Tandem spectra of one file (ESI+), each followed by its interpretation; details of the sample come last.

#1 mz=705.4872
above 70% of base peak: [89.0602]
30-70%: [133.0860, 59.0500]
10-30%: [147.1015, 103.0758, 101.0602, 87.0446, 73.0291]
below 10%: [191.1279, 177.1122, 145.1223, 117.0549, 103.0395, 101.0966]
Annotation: Low-mass fragments fit 145.1223 C8H17O2+, 133.0860 C6H13O3+, 117.0549 C5H9O3+, 103.0758 C5H11O2+, 103.0395 C4H7O3+, 101.0966 C6H13O+, 101.0602 C5H9O2+, 89.0602 C4H9O2+, 87.0446 C4H7O2+, 73.0291 C3H5O2+. It comes off at 1.8 min.

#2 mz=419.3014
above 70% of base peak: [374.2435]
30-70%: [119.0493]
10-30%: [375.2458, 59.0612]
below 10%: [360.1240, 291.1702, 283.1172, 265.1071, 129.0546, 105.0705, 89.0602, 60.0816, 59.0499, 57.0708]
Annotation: Low-mass fragments fit 105.0705 C8H9+, 89.0602 C4H9O2+. It comes off at 1.9 min.

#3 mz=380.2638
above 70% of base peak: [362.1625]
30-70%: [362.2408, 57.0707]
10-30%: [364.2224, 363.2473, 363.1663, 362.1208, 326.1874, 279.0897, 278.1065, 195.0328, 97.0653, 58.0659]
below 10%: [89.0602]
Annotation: Low-mass fragments fit 97.0653 C6H9O+, 89.0602 C4H9O2+. It comes off at 2.0 min.

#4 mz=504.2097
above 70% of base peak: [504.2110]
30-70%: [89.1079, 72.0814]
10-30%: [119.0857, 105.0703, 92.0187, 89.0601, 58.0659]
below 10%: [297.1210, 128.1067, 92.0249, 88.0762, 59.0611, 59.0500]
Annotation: Best ion formula, uncertain: C26H31N3NaO6+. This ion alone may not settle the call. Estimated probability 0.75. It comes off at 2.0 min.
Peak formulas, by exact mass: 504.2110 = precursor; 297.1210 = C15H18N2NaO3+; 128.1067 = C7H14NO+; 119.0857 = C9H11+; 105.0703 = C8H9+; 92.0249 = C4H2N3+; 89.1079 = C4H13N2+; 88.0762 = C4H10NO+; 72.0814 = C4H10N+; 59.0611 = C2H7N2+; 59.0500 = C3H7O+; 58.0659 = C3H8N+

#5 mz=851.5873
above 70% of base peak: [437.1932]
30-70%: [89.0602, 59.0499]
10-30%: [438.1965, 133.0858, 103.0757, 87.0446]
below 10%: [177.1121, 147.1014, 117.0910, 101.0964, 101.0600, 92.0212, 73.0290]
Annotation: Low-mass fragments fit 117.0910 C6H13O2+, 103.0757 C5H11O2+, 101.0600 C5H9O2+, 89.0602 C4H9O2+, 87.0446 C4H7O2+, 73.0290 C3H5O2+. It comes off at 2.0 min.

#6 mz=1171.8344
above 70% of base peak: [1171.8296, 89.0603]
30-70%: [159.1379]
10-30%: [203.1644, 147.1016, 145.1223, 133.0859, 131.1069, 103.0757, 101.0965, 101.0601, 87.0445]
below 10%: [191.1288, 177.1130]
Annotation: Low-mass fragments fit 147.1016 C7H15O3+, 145.1223 C8H17O2+, 133.0859 C6H13O3+, 131.1069 C7H15O2+, 103.0757 C5H11O2+, 101.0965 C6H13O+, 101.0601 C5H9O2+, 89.0603 C4H9O2+, 87.0445 C4H7O2+. It comes off at 2.4 min.

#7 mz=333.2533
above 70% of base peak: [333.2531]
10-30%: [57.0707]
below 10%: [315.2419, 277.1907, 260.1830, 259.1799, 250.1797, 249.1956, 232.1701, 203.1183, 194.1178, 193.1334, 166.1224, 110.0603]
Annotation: C20H33N2O2+; most likely C20H32N2O2 as [M+H]+. No structure assigned. It comes off at 2.5 min.

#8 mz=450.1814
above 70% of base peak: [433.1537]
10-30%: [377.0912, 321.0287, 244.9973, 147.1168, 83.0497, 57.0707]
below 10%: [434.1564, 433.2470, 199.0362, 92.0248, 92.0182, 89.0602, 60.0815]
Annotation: Low-mass fragments fit 92.0248 C4H2N3+, 89.0602 C4H9O2+, 83.0497 C5H7O+. It comes off at 4.0 min.

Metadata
Organism: Homo sapiens
MS platform: Q-Exactive MS
Study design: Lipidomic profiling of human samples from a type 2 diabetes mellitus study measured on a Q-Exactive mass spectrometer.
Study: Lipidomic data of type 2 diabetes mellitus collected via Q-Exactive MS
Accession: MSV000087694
